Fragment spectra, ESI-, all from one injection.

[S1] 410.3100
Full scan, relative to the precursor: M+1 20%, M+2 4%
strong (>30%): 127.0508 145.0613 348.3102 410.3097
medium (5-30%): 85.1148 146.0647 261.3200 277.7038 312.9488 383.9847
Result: Ion formula C23H41N2O4-; adduct and structure open. What was isolated is the M+1 isotope of that ion. RT = 4.4 min Energy setting: 30.

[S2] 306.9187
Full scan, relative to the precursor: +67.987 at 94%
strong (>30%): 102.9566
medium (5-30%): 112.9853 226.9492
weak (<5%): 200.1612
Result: Likely inorganic or metal-containing ion. RT = 4.4 min Energy setting: 30.

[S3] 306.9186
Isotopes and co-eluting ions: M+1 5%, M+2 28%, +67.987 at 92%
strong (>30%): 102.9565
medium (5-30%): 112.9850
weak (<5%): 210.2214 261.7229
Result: Probably not a sample metabolite as such: salt cluster ion, C4O4ClF6Na2-. RT = 4.2 min Energy setting: 30.

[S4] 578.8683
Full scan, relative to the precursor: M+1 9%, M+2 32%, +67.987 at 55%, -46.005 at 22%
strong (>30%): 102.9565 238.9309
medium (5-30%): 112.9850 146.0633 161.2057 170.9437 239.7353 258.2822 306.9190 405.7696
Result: Likely inorganic or metal-containing ion. RT = 4.4 min Energy setting: 30.

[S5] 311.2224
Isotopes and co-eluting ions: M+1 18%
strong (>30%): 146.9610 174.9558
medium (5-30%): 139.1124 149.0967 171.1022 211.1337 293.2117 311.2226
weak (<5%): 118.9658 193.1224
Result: Best ion formula, uncertain: C18H31O4-. Much of the strong signal is not assigned to this ion. RT = 4.3 min Energy setting: 30.

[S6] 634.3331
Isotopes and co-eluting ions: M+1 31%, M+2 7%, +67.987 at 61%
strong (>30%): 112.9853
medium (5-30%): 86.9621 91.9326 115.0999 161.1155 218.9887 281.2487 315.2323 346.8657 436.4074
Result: Best ion formula, uncertain: C28H54NNaO11P-. This ion alone may not settle the call. RT = 4.3 min Energy setting: 30.
Peaks: 281.2487: C18H33O2-; 112.9853: C2H2NaO4-

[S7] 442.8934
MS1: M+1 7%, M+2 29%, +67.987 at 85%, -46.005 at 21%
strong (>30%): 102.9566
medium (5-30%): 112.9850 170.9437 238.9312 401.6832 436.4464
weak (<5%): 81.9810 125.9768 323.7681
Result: Likely inorganic or metal-containing ion. RT = 4.3 min Energy setting: 30.

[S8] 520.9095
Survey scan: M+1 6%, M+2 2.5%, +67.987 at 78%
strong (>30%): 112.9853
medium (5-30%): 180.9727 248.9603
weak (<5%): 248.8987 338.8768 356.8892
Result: Likely inorganic or metal-containing ion. RT = 4.4 min Energy setting: 30.

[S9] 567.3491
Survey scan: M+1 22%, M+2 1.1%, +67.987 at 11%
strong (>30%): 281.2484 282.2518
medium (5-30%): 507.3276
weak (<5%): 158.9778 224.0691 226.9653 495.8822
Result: Ion formula C27H53NO9P-; adduct and structure open. What was isolated is the M+1 isotope of that ion. RT = 4.3 min Energy setting: 30.

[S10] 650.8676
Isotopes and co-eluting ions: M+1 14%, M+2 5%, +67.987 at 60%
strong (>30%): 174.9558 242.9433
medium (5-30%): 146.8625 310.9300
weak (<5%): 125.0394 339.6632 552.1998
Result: Likely inorganic or metal-containing ion. A better scan would help confirm this. RT = 4.3 min Energy setting: 30.

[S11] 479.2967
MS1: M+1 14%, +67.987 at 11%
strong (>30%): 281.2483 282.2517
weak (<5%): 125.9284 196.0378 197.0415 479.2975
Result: Ion formula C23H45NO7P-; adduct and structure open. What was isolated is the M+1 isotope of that ion. RT = 4.3 min Energy setting: 30.

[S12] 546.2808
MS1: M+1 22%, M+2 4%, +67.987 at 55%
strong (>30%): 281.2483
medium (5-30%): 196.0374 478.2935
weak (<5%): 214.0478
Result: Likely the lipid LPE 18:1 (C23H46NO7P, [M-H+HCOONa]-). This ion alone may not settle the call. RT = 4.3 min Energy setting: 30.
Peaks: 281.2483: C18H33O2-

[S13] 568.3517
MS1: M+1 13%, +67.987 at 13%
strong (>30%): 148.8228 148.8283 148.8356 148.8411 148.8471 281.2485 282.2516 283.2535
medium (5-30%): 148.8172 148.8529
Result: Best ion formula, uncertain: C27H53NO9P-. What was isolated is the M+2 isotope of that ion. RT = 4.3 min Energy setting: 30.

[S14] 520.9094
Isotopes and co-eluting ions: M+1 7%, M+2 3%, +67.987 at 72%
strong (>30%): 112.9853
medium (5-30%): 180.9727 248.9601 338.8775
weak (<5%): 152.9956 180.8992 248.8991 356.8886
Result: Likely inorganic or metal-containing ion. RT = 4.3 min Energy setting: 30.

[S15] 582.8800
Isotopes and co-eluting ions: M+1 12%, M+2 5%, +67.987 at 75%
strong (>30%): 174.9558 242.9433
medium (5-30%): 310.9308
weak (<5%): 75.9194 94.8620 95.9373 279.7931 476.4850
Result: Likely inorganic or metal-containing ion. RT = 4.4 min Energy setting: 30.

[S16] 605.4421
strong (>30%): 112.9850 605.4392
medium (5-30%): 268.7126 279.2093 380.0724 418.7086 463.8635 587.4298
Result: Best ion formula, uncertain: C36H61O7-. Much of the strong signal is not assigned to this ion. The spectrum may be mixed. RT = 4.4 min Energy setting: 30.

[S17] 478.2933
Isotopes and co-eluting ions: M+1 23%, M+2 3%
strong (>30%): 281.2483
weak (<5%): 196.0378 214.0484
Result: Tentatively the lipid LPE 18:1 (C23H46NO7P, [M-H]-). RT = 4.3 min Energy setting: 30.
Peaks: 281.2483: C18H33O2- (loss of C5H12NO5P); 196.0378: C5H11NO5P-

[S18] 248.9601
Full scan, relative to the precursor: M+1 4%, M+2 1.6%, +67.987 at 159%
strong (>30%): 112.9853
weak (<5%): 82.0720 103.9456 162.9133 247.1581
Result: Likely inorganic or metal-containing ion. RT = 4.3 min Energy setting: 30.

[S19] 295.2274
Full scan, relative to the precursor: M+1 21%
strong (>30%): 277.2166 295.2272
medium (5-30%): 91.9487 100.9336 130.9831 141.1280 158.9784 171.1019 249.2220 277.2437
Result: Ion formula C18H31O3-; adduct and structure open. A better scan would help confirm this. RT = 4.3 min Energy setting: 30.

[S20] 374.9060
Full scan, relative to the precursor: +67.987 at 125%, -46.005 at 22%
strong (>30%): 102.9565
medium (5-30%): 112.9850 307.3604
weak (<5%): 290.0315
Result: Likely inorganic or metal-containing ion. RT = 4.4 min Energy setting: 30.

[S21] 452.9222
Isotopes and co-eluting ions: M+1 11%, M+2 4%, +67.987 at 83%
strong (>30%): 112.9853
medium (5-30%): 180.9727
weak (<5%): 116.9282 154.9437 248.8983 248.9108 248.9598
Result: Likely inorganic or metal-containing ion. RT = 4.3 min Energy setting: 30.

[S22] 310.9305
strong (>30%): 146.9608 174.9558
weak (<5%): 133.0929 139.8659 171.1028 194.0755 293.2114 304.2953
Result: Likely inorganic or metal-containing ion. The spectrum may be mixed. RT = 4.3 min Energy setting: 30.

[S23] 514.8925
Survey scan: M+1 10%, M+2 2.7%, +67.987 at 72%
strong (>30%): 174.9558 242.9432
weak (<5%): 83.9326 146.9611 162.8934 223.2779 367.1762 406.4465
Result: Likely inorganic or metal-containing ion. RT = 4.3 min Energy setting: 30.

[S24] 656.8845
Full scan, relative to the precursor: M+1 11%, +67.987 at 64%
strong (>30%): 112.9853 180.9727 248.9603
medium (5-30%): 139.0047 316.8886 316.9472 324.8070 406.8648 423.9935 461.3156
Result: Likely inorganic or metal-containing ion. RT = 4.3 min Energy setting: 30.

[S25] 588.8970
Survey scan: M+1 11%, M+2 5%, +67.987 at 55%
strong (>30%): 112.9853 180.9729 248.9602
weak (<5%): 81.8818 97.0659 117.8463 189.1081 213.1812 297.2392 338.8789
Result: Likely inorganic or metal-containing ion. RT = 4.3 min Energy setting: 30.

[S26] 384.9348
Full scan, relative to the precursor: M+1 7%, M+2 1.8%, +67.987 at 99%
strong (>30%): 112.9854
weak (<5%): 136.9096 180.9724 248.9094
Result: Probably not a sample metabolite as such: salt cluster ion, C6O6F9Na2-. RT = 4.3 min Energy setting: 30.

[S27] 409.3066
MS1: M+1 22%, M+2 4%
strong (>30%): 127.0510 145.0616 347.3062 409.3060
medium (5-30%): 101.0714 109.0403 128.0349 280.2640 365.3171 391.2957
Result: Tentatively the lipid FA 18:1 amide of glutamine (C23H42N2O4, [M-H]-). RT = 4.3 min Energy setting: 30.
Peaks: 409.3060: precursor; 391.2957: C23H39N2O3- (loss of H2O); 365.3171: C22H41N2O2- (loss of CO2); 347.3062: C22H39N2O- (loss of CH2O3); 280.2640: C18H34NO- (loss of C5H7NO3); 145.0616: C5H9N2O3-; 128.0349: C5H6NO3-; 127.0510: C5H7N2O2-; 109.0403: C5H5N2O-; 101.0714: C4H9N2O-

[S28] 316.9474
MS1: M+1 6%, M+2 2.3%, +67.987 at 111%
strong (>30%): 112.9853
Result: Likely inorganic or metal-containing ion. RT = 4.3 min Energy setting: 30.

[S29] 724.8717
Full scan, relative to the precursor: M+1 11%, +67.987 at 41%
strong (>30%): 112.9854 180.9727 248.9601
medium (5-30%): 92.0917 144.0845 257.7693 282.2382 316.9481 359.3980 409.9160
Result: Probably not a sample metabolite as such: salt cluster ion, C11H7O18F6Na8-. RT = 4.3 min Energy setting: 30.

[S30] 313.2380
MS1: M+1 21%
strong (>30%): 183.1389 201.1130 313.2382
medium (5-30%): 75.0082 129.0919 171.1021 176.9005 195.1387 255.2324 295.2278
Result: Likely the lipid FA 18:1;O2 (C18H34O4, [M-H]-). RT = 4.3 min Energy setting: 30.
Peaks: 313.2382: precursor; 295.2278: C18H31O3- (loss of H2O); 255.2324: C16H31O2- (loss of C2H2O2); 201.1130: C10H17O4- (loss of C8H16); 195.1387: C12H19O2- (loss of C6H14O2); 183.1389: C11H19O2- (loss of C7H14O2); 171.1021: C9H15O3- (loss of C9H18O); 129.0919: C7H13O2- (loss of C11H20O2); 75.0082: C2H3O3-

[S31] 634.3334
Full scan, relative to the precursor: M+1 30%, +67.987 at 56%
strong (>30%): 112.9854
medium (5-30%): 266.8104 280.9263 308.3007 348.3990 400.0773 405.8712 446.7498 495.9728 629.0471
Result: Best ion formula, uncertain: C28H54NNaO11P-. This ion alone may not settle the call. Much of the strong signal is not assigned to this ion. RT = 4.4 min Energy setting: 30.

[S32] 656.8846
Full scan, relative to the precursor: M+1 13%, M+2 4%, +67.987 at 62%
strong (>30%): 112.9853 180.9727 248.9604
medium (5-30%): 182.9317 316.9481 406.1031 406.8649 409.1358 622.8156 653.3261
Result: Likely inorganic or metal-containing ion. RT = 4.4 min Energy setting: 30.

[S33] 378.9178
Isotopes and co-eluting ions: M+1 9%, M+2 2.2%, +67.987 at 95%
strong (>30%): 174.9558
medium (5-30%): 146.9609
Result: Likely inorganic or metal-containing ion. RT = 4.3 min Energy setting: 30.

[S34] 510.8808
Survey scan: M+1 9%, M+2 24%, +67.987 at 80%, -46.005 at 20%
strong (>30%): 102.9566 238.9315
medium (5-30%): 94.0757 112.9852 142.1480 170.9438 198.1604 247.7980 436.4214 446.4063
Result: Likely inorganic or metal-containing ion. RT = 4.3 min Energy setting: 30.

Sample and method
Organism: Helicoverpa armigera
Acquired on: Thermo Fusion Tribrid Orbitrap
Treatment: artificial diet (control)
Material: whole larvae
Method: negative mode
Time: early response (0.5-6 h)
Medium: artificial diet
Sample: sample source: Early
Project: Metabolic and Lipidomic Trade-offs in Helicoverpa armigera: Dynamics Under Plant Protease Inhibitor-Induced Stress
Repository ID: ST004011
